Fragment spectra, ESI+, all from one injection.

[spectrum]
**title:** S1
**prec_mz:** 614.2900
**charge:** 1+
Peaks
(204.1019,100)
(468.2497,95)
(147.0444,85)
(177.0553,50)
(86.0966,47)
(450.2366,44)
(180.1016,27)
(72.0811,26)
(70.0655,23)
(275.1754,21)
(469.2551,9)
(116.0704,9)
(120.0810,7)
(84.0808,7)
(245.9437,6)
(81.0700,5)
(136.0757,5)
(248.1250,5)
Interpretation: Small ions: 120.0810 C8H10N+, 116.0704 C5H10NO2+, 86.0966 C5H12N+, 84.0808 C5H10N+, 81.0700 C6H9+, 72.0811 C4H10N+, 70.0655 C4H8N+. Often a marker: 86.0966 (leucine or isoleucine immonium), 70.0655 (proline immonium); isomers are possible. No formula scored well. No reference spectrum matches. Elutes at 213 s.

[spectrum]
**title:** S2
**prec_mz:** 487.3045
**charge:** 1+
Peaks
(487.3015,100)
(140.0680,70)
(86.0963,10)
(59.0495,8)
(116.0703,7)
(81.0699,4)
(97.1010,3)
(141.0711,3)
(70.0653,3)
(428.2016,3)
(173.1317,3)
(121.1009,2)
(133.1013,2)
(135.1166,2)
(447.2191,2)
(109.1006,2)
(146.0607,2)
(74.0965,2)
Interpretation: Small ions: 116.0703 C5H10NO2+, 86.0963 C5H12N+, 81.0699 C6H9+, 59.0495 C3H7O+. No formula scored well. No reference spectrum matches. Elutes at 266 s.

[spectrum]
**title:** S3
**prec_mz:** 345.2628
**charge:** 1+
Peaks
(121.1011,100) C9H13+
(81.0701,78) C6H9+
(135.1169,74) C10H15+
(95.0854,62) C7H11+
(93.0699,52) C7H9+
(277.2159,50) C18H29O2+ loss of CH8O3
(67.0546,46) C5H7+
(107.0858,41) C8H11+
(109.1013,38) C8H13+
(71.0495,37) C4H7O+
(99.0805,36) C6H11O+
(259.2047,31) C18H27O+ loss of CH10O4
(125.0961,30) C8H13O+
(69.0703,27) C5H9+
(149.1325,26) C11H17+
(133.1012,25) C10H13+
(147.1169,24) C11H15+
(275.2002,24) C18H27O2+ loss of CH10O3
Interpretation: Tentatively the lipid FA 18:1;O3 methyl ester (C19H36O5, [M+H]+). Estimated probability 0.52. Elutes at 253 s.

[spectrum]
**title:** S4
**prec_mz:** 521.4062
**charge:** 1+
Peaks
(521.4074,100) C29H53N4O4+ precursor
(86.0965,10) C5H12N+
(114.1024,6) C5H12N3+
(89.0597,6)
(72.0810,6) C4H10N+
(70.0654,5) C4H8N+
(111.0805,5) C7H11O+
(116.0704,2) C5H10NO2+
(502.4065,2)
(449.3448,2)
(450.3483,2) C29H44N3O+ loss of H9NO3
(95.0856,2) C7H11+
(107.0855,2) C8H11+
(84.0809,2) C5H10N+
(120.0804,2) C8H10N+
(133.0857,2)
(112.0756,2) C6H10NO+
(69.0703,2) C5H9+
Interpretation: Ion C29H53N4O4+, likely [M+H]+ of C29H52N4O4; structure open. This scan alone may not settle the call. Estimated probability 0.89. Elutes at 213 s.
Candidates for C29H52N4O4 [M+H]+, with the chance of each: CC(CCC(=O)NCCCCNC(=N)N)C1CCC2C3C(O)C(O)C4CC(O)CCC4(C)C3CCC12C (in silico) 12%; none of these 88%

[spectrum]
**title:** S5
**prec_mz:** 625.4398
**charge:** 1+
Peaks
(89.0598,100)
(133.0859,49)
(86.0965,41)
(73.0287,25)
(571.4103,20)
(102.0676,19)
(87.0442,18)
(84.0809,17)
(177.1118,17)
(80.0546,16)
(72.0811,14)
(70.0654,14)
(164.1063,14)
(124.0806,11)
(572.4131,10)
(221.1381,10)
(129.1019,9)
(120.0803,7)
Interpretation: Losses from the precursor: 3 H2O to 571.4103. Candidate ion formulas, none certain: C34H61N2O8+ (88% of fragment height). The first would be C34H60N2O8 as [M+H]+. If C34H61N2O8+: assigned ions: 571.4103 C34H55N2O5+, 164.1063 C10H14NO+, 120.0803 C8H10N+, 87.0442 C4H7O2+, 86.0965 C5H12N+, 84.0809 C5H10N+, 73.0287 C3H5O2+, 72.0811 C4H10N+, 70.0654 C4H8N+. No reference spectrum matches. Elutes at 208 s.

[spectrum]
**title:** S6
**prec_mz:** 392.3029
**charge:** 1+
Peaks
(293.2105,100) C18H29O3+ loss of C2H13NO3
(275.2000,92) C18H27O2+
(357.2788,68)
(149.0233,54)
(325.2369,52) C19H33O4+ loss of CH9NO2
(81.0700,41) C6H9+
(95.0855,38) C7H11+
(307.2259,33) C19H31O3+ loss of CH11NO3
(121.1011,30) C9H13+
(109.1011,28) C8H13+
(276.2035,20)
(358.2822,19)
(257.1897,19)
(107.0855,19) C8H11+
(147.1168,19) C11H15+
(133.1009,19) C10H13+
(294.2140,18)
(135.1167,18) C10H15+
Interpretation: Ion C20H42NO6+, likely [M+NH4]+ of C20H38O6; structure open. Estimated probability 0.74. Elutes at 297 s.
Candidates for C20H38O6 [M+NH4]+, with the chance of each: COC(CCCCCCCC(=O)O)C(CCCCCCCC(=O)O)OC (in silico) 10%; Dimethyl (+/-)-phloionate, COC(=O)CCCCCCCC(O)C(O)CCCCCCCC(=O)OC 3%; none of these 87%

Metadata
Organism or sample type: Mus musculus
Mass spectrometer: Q Exactive
Study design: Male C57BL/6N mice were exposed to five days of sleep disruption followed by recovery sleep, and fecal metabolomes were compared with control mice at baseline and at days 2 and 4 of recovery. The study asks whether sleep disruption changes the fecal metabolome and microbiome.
Material: feces
Method: C18 UHPLC, Q Exactive, positive mode
Strain: C57BL/6N
Dataset: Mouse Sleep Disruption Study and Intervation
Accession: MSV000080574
